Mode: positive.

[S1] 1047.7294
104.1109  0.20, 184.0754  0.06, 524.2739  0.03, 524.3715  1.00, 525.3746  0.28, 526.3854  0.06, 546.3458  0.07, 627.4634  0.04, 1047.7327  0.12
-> The ion is C52H109N2O14P2+. Much of the strong signal is not assigned to this ion. Elutes at 7.2 min.

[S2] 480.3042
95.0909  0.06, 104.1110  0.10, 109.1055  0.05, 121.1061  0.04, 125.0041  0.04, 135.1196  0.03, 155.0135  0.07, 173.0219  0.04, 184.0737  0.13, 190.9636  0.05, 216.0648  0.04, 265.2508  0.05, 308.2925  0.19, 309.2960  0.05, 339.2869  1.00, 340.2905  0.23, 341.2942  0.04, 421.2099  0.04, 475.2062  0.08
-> The ion is C23H47NO7P+. This scan alone may not settle the call. Elutes at 6.7 min.

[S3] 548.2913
88.0441  0.04, 104.1147  0.17, 105.1064  0.04, 106.0551  0.05, 120.9683  0.18 C2H2O4P+, 146.9830  0.18 C2H5NaO4P+, 161.9911  0.08, 176.9920  0.06 C3H7NaO5P+, 184.0729  0.27, 189.9884  0.06 C3H6NNaO5P+, 195.0060  0.35, 207.9993  0.43, 209.0039  0.06, 233.0865  0.05, 267.2703  0.04 C18H35O+, 282.0294  0.12, 341.3051  1.00 C21H41O3+, 342.3078  0.19, 343.2997  0.07 C22H40NaO+, 443.2549  0.18, 444.2558  0.06, 461.2618  0.90, 462.2664  0.29, 463.2612  0.06, 487.2762  0.16, 488.2777  0.08, 546.3867  0.04, 548.2905  0.26 C24H48NNaO9P+ precursor
-> Tentatively the lipid LPS 18:0 (C24H48NO9P, [M+Na]+). Elutes at 7.4 min.

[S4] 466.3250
98.9873  0.03, 155.0126  0.08, 294.3143  1.00 C20H40N+ loss of C3H9O6P, 295.3152  0.24, 296.3234  0.04, 312.3233  0.24, 313.3276  0.03, 392.2908  0.04 C20H43NO4P+ loss of C3H6O2, 466.3188  0.03
-> The ion is C23H49NO6P+. Class: Glycerophospholipids. This scan alone may not settle the call. Elutes at 7.4 min.

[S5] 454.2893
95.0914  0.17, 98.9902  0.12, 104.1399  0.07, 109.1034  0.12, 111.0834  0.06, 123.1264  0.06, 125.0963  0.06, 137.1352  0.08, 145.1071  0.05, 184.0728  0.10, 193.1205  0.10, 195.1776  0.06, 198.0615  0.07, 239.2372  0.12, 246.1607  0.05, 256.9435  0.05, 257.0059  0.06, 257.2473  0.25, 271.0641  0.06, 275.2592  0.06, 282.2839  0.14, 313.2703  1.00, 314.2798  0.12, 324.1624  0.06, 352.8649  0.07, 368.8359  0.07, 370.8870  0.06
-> The ion is C21H45NO7P+. Elutes at 6.4 min.

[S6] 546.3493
95.0915  0.06, 104.1090  0.25, 120.9699  0.11 C2H2O4P+, 121.1032  0.08, 146.9830  1.00 C2H5NaO4P+, 164.9906  0.09, 184.0765  0.25 C12H10NO+, 185.0805  0.09, 190.9631  0.06, 192.9719  0.05, 203.1690  0.06, 207.9967  0.10, 217.0004  0.06, 261.0175  0.05, 265.2617  0.06, 285.2771  0.05 C18H37O2+, 337.2032  0.08, 339.2929  0.06, 341.3044  0.53 C21H41O3+, 342.3025  0.16 C20H40NO3+, 361.2021  0.09, 400.0491  0.06, 473.1888  0.11, 485.2595  0.10, 487.2776  0.40 C23H45NaO7P+ loss of C3H9N, 488.2887  0.08, 502.3217  0.05, 546.3441  0.05
-> Probably LPC 18:0, C26H54NO7P, as [M+Na]+. Elutes at 7.1 min.

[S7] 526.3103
95.0893  0.06, 98.9882  0.14, 104.1126  0.13, 106.0541  0.04, 109.1044  0.07, 125.0035  0.13, 151.1496  0.04, 155.0132  0.10, 165.1625  0.06, 173.0188  0.11, 184.0746  0.46, 185.0797  0.04, 198.1313  0.04, 243.1330  0.05, 265.2453  0.04, 267.2646  0.09, 325.1519  0.04, 330.1990  0.04, 337.2019  0.04, 337.2918  0.04, 338.2148  0.04, 341.3029  1.00 C21H41O3+ loss of C3H8NO6P, 342.3055  0.16, 354.2991  0.21 C21H40NO3+ loss of C3H9O6P, 417.2444  0.04
-> Tentatively the lipid LPS 18:0 (C24H48NO9P, [M+H]+). Elutes at 7.9 min.

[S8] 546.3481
97.1032  0.05, 104.1098  0.16, 111.1234  0.06, 124.9996  0.04, 146.9846  1.00 C4H4O4P+, 181.0225  0.05, 184.0703  0.17, 187.1751  0.05, 194.9925  0.05, 206.0619  0.05, 208.0005  0.11, 228.9748  0.08, 247.9354  0.05, 265.1916  0.05, 265.2477  0.05, 267.1291  0.04, 337.2074  0.07, 339.2956  0.08, 341.3056  0.62 C21H41O3+, 342.3068  0.25, 440.7833  0.04, 459.2411  0.04, 485.2677  0.07, 487.2248  0.05, 487.2749  0.56, 488.2753  0.12, 546.3503  0.13 C26H54NNaO7P+ precursor
-> Probably LPC 18:0, C26H54NO7P, as [M+Na]+. Elutes at 7.1 min.

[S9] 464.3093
91.0556  0.04, 93.0733  0.03, 94.0669  0.04, 95.0886  0.09, 96.0841  0.03, 121.1064  0.04, 155.0145  0.03, 163.1485  0.03, 222.2201  0.04, 238.9215  0.04, 292.3000  1.00 C20H38N+ loss of C3H9O6P, 293.3021  0.23, 296.2927  0.04, 310.3071  0.29, 311.2969  0.05 C20H39O2+ loss of C3H8NO4P, 330.0362  0.03, 390.2696  0.04, 446.3204  0.04
-> Probably LPE O-18:2, C23H46NO6P, as [M+H]+. This scan alone may not settle the call. Elutes at 6.8 min.

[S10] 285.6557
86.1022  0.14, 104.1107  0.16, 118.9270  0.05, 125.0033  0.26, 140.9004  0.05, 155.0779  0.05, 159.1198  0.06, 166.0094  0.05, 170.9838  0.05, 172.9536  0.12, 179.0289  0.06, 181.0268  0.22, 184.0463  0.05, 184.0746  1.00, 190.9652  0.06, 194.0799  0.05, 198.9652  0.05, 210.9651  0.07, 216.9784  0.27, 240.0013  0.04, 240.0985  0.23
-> Reads as inorganic or metal-containing ion. This scan alone may not settle the call. Elutes at 6.5 min.

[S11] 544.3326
86.0980  0.06, 104.1124  0.26, 105.1126  0.07, 137.1426  0.06, 139.1192  0.06, 146.9834  1.00 C4H4O4P+, 177.1584  0.05, 184.0739  0.75, 185.0784  0.11, 190.9630  0.05, 198.1239  0.05, 202.0283  0.06, 228.9815  0.06, 234.9820  0.06, 240.0992  0.05, 286.3038  0.06, 299.2171  0.05, 338.2711  0.05 C20H36NO3+, 339.2858  0.40 C19H40NaO3+, 346.9185  0.05, 404.8482  0.06, 424.9917  0.06, 441.2325  0.05, 455.2200  0.08, 473.1978  0.16, 483.2474  0.08, 485.2685  0.09 C23H43NaO7P+ loss of C3H9N, 496.3489  0.06
-> Tentatively the lipid LPC 18:1 or its isomer PC O-18:1 (C26H52NO7P, [M+Na]+). Elutes at 6.7 min.

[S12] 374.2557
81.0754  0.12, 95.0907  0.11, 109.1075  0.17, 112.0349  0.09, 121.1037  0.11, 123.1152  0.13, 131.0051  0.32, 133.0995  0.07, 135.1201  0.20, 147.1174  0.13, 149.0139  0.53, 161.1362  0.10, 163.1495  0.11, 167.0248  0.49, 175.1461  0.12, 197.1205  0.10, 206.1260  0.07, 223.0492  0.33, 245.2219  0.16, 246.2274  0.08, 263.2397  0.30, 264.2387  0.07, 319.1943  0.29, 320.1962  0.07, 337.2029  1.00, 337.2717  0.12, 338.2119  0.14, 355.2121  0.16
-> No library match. No formula scored well. Elutes at 7.8 min.

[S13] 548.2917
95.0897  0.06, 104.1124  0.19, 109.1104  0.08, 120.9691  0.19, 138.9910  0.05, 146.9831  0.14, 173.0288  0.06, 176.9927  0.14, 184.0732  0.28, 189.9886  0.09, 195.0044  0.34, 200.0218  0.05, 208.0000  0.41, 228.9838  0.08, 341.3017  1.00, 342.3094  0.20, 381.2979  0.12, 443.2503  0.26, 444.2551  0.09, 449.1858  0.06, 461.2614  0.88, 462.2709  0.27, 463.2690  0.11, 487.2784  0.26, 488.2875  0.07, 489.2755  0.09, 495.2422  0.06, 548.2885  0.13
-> The ion is C24H48NNaO9P+. Elutes at 7.4 min.

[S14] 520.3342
86.1026  0.04, 104.1119  0.12, 125.0023  0.09, 146.9845  0.08 C4H4O4P+, 184.0744  1.00 C5H15NO4P+, 185.0799  0.06, 258.1096  0.04, 313.2726  0.11 C19H37O3+, 459.2491  0.05, 520.3352  0.03 C26H51NO7P+ precursor
-> Likely formula C26H50NO7P ([M+H]+, ion C26H51NO7P+). Class: Glycerophospholipids. Elutes at 6.5 min.

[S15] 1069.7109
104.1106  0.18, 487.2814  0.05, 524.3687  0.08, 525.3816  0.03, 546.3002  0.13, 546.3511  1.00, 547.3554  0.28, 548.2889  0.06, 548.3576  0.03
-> Best ion formula, uncertain: C52H108N2NaO14P2+. Another ion of the same compound would help confirm this. Much of the strong signal is not assigned to this ion. Elutes at 7.2 min.

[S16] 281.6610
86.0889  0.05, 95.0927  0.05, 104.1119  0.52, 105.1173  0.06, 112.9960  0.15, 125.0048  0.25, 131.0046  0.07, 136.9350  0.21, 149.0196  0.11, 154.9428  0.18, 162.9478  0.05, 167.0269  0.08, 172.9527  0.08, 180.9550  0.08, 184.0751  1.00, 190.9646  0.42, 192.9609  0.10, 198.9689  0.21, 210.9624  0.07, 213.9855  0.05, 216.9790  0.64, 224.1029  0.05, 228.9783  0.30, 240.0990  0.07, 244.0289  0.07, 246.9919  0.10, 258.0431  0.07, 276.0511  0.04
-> Reads as inorganic or metal-containing ion. This scan alone may not settle the call. Elutes at 7.2 min.

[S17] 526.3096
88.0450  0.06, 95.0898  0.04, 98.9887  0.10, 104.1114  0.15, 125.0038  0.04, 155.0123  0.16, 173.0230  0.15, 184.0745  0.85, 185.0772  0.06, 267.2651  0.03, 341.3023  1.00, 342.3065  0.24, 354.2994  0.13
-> The ion is C24H49NO9P+. Elutes at 7.4 min.

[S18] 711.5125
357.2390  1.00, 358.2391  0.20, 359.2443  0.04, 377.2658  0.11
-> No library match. Tentative formulas, best first: C39H71N2O9+ (100% of fragment height). Elutes at 7.9 min.

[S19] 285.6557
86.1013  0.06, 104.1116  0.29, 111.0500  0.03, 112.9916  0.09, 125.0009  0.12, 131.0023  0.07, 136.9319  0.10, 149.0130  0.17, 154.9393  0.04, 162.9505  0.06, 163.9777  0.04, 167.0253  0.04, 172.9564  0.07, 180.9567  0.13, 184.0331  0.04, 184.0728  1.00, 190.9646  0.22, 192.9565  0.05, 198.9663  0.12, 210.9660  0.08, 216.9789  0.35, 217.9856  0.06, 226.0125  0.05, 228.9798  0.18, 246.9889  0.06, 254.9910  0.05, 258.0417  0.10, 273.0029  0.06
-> Reads as inorganic or metal-containing ion. This scan alone may not settle the call. Elutes at 6.6 min.

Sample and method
Source: Mus musculus
Mass spectrometer: maXis 4G
Preparation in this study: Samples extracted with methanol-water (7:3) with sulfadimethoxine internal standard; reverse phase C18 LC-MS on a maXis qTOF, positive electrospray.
Extract: methanol-water (7:3)
Treatment: PLT bile acid gavage
Material: esophagus
Project: Bile acids gavage experiment
Accession: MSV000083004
